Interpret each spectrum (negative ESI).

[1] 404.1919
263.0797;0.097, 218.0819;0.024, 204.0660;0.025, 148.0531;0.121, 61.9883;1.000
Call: Candidate ion formulas, none certain: C18H30NO9- 0.32. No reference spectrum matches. Collision energy 27.5.

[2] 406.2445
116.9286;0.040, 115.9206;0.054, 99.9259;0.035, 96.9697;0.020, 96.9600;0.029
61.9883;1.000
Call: Candidate ion formulas, none certain: C19H36NO8- 0.55. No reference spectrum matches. Collision energy 27.5.

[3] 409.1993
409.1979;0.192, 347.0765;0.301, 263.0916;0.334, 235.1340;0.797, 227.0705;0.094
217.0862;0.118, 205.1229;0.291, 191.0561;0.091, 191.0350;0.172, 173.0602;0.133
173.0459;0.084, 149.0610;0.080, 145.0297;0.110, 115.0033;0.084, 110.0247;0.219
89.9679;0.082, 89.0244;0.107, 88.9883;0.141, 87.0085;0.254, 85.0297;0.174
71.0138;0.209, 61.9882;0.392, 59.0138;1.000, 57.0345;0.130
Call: Fragments with one fitting formula: 173.0459 C7H9O5-, 115.0033 C4H3O4-, 110.0247 C5H4NO2-, 89.0244 C3H5O3-, 87.0085 C3H3O3-, 85.0297 C4H5O2-, 71.0138 C3H3O2-, 59.0138 C2H3O2-, 57.0345 C3H5O-. Formula: undetermined. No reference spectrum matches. Collision energy 27.5.

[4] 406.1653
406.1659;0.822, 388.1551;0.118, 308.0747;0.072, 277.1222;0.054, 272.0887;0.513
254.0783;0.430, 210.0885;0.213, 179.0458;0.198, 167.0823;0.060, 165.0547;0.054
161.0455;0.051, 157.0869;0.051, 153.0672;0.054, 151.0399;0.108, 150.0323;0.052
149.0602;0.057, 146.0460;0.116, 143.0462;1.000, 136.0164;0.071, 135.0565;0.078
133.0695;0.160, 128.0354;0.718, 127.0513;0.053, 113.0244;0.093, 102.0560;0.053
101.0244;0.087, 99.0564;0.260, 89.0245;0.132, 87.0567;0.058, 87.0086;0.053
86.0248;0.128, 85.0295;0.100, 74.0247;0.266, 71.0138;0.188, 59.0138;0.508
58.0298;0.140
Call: [M-H]- of C16H29N3O7S; a weak lead is CCCCCC(O)SCC(NC(=O)CCC(N)C(=O)O)C(=O)NCC(=O)O or something close to it. Class: Carboxylic acids and derivatives. (p = 0.52). Collision energy 27.5.
Peak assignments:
58.0298 C2H4NO-
59.0138 C2H3O2-
71.0138 C3H3O2-
74.0247 C2H4NO2-
85.0295 C4H5O2-
86.0248 C3H4NO2-
87.0086 C3H3O3-
87.0567 C3H7N2O-
89.0245 C3H5O3-
99.0564 C4H7N2O-
101.0244 C4H5O3-
102.0560 C4H8NO2-
113.0244 C5H5O3-
127.0513 C5H7N2O2-
128.0354 C5H6NO3-
133.0695 C6H13OS-
135.0565 C7H7N2O-
143.0462 C5H7N2O3-
146.0460 C5H8NO4-
149.0602 C9H9O2-
151.0399 C8H7O3-
153.0672 C7H9N2O2-
157.0869 C8H13O3-
161.0455 C6H9O5-
167.0823 C8H11N2O2-
179.0458 C8H7N2O3-
210.0885 C9H12N3O3-
254.0783 C10H12N3O5-
272.0887 C10H14N3O6-
277.1222 C11H21N2O4S-
388.1551 C16H26N3O6S-
406.1659 C16H28N3O7S- precursor

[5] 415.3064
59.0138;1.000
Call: C23H43O6-; most likely C23H44O6 as [M-H]-. No structure assigned. (p = 0.75). Collision energy 27.5.
Peak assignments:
59.0138 C2H3O2-

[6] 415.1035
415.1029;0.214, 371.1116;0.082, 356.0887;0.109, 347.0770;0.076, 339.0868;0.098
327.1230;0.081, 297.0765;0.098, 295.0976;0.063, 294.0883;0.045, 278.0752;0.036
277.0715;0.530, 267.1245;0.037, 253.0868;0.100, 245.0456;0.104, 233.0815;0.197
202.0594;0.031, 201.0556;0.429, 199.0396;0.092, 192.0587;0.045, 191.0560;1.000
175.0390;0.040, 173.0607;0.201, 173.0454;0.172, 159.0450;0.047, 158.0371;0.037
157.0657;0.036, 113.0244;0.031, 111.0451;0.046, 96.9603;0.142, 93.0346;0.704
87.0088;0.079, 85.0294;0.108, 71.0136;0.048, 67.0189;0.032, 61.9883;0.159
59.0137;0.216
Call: Best ion formula, uncertain: C21H19O9-. (p = 0.83). Collision energy 27.5.
Peak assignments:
59.0137 C2H3O2-
71.0136 C3H3O2-
85.0294 C4H5O2-
87.0088 C3H3O3-
93.0346 C6H5O-
111.0451 C6H7O2-
159.0450 C10H7O2-
173.0454 C7H9O5-
173.0607 C11H9O2-
191.0560 C7H11O6-
199.0396 C12H7O3-
201.0556 C12H9O3-
233.0815 C13H13O4-
245.0456 C13H9O5-
253.0868 C16H13O3-
277.0715 C14H13O6-
295.0976 C18H15O4-
297.0765 C17H13O5-
339.0868 C19H15O6-
347.0770 C17H15O8-
415.1029 C21H19O9- precursor

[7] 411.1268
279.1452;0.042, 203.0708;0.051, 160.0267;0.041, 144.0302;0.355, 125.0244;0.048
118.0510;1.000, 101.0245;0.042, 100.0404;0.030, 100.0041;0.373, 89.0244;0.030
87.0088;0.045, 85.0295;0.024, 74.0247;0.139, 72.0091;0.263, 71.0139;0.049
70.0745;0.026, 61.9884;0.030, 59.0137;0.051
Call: [M-H]- of C15H20N6O8, probably N6-Threonylcarbamoyladenosine, CC(O)C(NC(=O)Nc1ncnc2c1ncn2C1OC(CO)C(O)C1O)C(=O)O. (p = 0.85). Collision energy 27.5.
Candidates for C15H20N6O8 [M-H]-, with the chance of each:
N6-Threonylcarbamoyladenosine, CC(O)C(NC(=O)Nc1ncnc2c1ncn2C1OC(CO)C(O)C1O)C(=O)O (85%)
something else (15%)
Peak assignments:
59.0137 C2H3O2- acetate or sugar cross-ring ion
71.0139 C3H3O2-
72.0091 C2H2NO2-
74.0247 C2H4NO2- glycinate
87.0088 C3H3O3-
100.0041 C3H2NO3-
101.0245 C4H5O3- (piece *C(C(=O)O)C(C)O)
118.0510 C4H8NO3- (piece *NC(C(=O)O)C(C)O)
125.0244 C6H5O3-
144.0302 C5H6NO4- (piece *C(=O)NC(C(=O)O)C(C)O)

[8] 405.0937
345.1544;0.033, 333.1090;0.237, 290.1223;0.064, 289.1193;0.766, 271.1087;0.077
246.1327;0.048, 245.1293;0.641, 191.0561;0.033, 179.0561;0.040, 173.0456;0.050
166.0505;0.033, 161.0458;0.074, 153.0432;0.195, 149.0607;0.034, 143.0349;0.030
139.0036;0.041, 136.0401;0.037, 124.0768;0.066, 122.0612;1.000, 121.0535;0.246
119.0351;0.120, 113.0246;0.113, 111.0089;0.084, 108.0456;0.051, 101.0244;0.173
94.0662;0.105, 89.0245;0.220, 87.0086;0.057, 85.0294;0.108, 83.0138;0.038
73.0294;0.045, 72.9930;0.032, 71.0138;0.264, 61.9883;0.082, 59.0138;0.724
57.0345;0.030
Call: Candidate ion formulas, none certain: C18H17N2O9- 0.78. Top candidate: [M-H]- of C18H18N2O9. Under C18H17N2O9-: peaks explained: 333.1090 C16H17N2O6-, 289.1193 C15H17N2O4-, 271.1087 C15H15N2O3-, 179.0561 C6H11O6-, 173.0456 C7H9O5-, 161.0458 C6H9O5-, 124.0768 C7H10NO-, 122.0612 C7H8NO-, 119.0351 C4H7O4-, 113.0246 C5H5O3-, 111.0089 C5H3O3-, 108.0456 C6H6NO-, 101.0244 C4H5O3-, 94.0662 C6H8N-, 89.0245 C3H5O3-, 87.0086 C3H3O3-, 85.0294 C4H5O2-, 73.0294 C3H5O2-, 71.0138 C3H3O2-, 59.0138 C2H3O2-. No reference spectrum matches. Collision energy 27.5.

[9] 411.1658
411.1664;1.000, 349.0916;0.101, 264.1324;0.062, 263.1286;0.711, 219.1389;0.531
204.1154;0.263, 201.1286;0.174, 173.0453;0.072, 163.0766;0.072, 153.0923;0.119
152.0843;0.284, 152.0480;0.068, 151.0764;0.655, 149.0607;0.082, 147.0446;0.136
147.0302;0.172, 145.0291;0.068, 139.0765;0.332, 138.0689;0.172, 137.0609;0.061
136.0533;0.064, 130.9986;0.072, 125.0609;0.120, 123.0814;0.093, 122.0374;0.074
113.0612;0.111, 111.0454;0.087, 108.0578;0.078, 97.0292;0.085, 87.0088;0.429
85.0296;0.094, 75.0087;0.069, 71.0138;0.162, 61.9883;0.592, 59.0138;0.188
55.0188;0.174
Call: Best ion formula, uncertain: C20H27O9-. (p = 0.81). Collision energy 27.5.
Peak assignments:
55.0188 C3H3O-
59.0138 C2H3O2-
71.0138 C3H3O2-
75.0087 C2H3O3-
85.0296 C4H5O2-
87.0088 C3H3O3-
97.0292 C5H5O2-
108.0578 C7H8O-•
111.0454 C6H7O2-
113.0612 C6H9O2-
122.0374 C7H6O2-•
123.0814 C8H11O-
125.0609 C7H9O2-
130.9986 C4H3O5-
137.0609 C8H9O2-
138.0689 C8H10O2-•
139.0765 C8H11O2-
145.0291 C9H5O2-
147.0302 C5H7O5-
147.0446 C9H7O2-
149.0607 C9H9O2-
151.0764 C9H11O2-
152.0843 C9H12O2-•
153.0923 C9H13O2-
163.0766 C10H11O2-
173.0453 C7H9O5-
201.1286 C14H17O-
204.1154 C13H16O2-•
219.1389 C14H19O2-
263.1286 C15H19O4-
411.1664 C20H27O9- precursor

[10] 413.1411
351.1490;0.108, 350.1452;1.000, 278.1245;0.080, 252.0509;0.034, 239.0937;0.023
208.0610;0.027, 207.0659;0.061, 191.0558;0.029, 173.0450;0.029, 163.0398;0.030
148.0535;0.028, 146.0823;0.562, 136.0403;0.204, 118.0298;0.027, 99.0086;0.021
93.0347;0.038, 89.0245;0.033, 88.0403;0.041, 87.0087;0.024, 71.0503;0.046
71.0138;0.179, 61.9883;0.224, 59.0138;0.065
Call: Candidate ion formulas, none certain: C14H25N2O12- 0.71. Under C14H25N2O12-: fragment formulas: 278.1245 C11H20NO7-, 207.0659 C11H11O4-, 146.0823 C6H12NO3-, 136.0403 C7H6NO2-, 88.0403 C3H6NO2-, 71.0503 C4H7O-, 71.0138 C3H3O2-, 59.0138 C2H3O2-. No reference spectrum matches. Collision energy 27.5.

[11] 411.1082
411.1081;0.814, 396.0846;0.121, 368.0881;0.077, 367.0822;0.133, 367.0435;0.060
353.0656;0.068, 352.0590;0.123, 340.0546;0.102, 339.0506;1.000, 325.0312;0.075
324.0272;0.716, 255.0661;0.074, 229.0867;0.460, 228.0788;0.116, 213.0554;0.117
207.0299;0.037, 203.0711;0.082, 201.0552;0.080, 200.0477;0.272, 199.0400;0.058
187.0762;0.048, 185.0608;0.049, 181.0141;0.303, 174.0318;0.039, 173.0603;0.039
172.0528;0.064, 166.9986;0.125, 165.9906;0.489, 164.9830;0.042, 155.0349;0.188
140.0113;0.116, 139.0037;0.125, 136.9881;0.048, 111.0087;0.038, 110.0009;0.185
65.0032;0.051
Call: Best ion formula, uncertain: C22H19O8-. (p = 0.65). Collision energy 27.5.
Candidates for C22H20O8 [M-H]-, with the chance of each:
6,8-di-O-methylnidurufin, COc1cc(OC)c2c(c1)C(=O)c1cc3c(c(O)c1C2=O)C1OC(C)(CCC1O)O3 (31%)
CCC(=O)CCc1c(CC(=O)OC)cc2c(c1O)C(=O)c1c(O)ccc(O)c1C2=O (4%)
something else (65%)
Peak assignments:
65.0032 C4HO-
140.0113 C6H4O4-•
155.0349 C7H7O4-
181.0141 C8H5O5-
185.0608 C12H9O2-
187.0762 C12H11O2-
199.0400 C12H7O3-
200.0477 C12H8O3-•
201.0552 C12H9O3-
203.0711 C12H11O3-
213.0554 C13H9O3-
228.0788 C14H12O3-•
229.0867 C14H13O3-
255.0661 C15H11O4-
339.0506 C18H11O7-
352.0590 C19H12O7-•
367.0822 C20H15O7-
396.0846 C21H16O8-•
411.1081 C22H19O8- precursor

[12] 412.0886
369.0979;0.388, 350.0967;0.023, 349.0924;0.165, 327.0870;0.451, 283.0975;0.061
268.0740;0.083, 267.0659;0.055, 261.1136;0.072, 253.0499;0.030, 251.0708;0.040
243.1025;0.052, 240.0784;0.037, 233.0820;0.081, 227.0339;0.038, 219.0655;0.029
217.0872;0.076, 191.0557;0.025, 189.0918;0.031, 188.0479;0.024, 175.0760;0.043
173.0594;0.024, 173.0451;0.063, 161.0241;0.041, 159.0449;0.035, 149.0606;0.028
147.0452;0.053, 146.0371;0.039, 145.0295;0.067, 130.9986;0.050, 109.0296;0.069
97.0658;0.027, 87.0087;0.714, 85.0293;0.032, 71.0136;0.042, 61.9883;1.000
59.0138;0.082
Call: Fragments with one fitting formula: 109.0296 C6H5O2-, 87.0087 C3H3O3-, 59.0138 C2H3O2-. Formula: undetermined. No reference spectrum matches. Collision energy 27.5.

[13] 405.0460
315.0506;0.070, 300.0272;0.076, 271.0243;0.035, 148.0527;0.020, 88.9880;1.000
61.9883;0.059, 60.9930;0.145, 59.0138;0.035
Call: Best ion formula, uncertain: C18H13O11-. (p = 0.51). Collision energy 27.5.
Peak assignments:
60.9930 CHO3-
88.9880 C2HO4-
315.0506 C16H11O7-

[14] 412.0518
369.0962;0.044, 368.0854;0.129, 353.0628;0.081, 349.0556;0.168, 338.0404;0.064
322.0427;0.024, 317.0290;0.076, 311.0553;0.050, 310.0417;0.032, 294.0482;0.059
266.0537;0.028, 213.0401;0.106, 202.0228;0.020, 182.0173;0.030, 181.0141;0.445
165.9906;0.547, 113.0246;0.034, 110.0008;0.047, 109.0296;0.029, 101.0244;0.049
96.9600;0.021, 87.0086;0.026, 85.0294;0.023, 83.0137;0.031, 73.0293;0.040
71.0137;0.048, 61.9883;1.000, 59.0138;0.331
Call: Fragments with one fitting formula: 59.0138 C2H3O2-. Candidate ion formulas, none certain: C16H19BrN3O5- 0.48. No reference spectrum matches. Collision energy 27.5.

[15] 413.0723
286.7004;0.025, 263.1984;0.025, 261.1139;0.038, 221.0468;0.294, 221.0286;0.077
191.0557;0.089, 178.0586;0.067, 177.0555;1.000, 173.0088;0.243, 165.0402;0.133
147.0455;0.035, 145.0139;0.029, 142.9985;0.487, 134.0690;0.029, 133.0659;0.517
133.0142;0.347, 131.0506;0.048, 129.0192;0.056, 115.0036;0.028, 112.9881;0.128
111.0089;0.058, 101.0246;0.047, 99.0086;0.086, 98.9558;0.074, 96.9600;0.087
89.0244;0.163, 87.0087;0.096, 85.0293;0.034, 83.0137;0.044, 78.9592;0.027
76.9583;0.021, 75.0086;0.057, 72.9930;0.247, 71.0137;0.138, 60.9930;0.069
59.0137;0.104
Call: Best ion formula, uncertain: C17H17O12-. (p = 0.84). Collision energy 27.5.
Peak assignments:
59.0137 C2H3O2-
60.9930 CHO3-
71.0137 C3H3O2-
72.9930 C2HO3-
75.0086 C2H3O3-
83.0137 C4H3O2-
87.0087 C3H3O3-
89.0244 C3H5O3-
99.0086 C4H3O3-
101.0246 C4H5O3-
111.0089 C5H3O3-
112.9881 C4HO4-
129.0192 C5H5O4-
131.0506 C9H7O-
133.0142 C4H5O5-
133.0659 C9H9O-
142.9985 C5H3O5-
165.0402 C5H9O6-
173.0088 C6H5O6-
177.0555 C10H9O3-
191.0557 C7H11O6-
221.0468 C11H9O5-

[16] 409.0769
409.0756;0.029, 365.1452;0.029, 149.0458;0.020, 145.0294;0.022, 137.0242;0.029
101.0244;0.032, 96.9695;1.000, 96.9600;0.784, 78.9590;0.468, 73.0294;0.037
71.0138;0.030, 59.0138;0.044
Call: Likely inorganic or metal-containing ion. (p = 0.80). Collision energy 27.5.
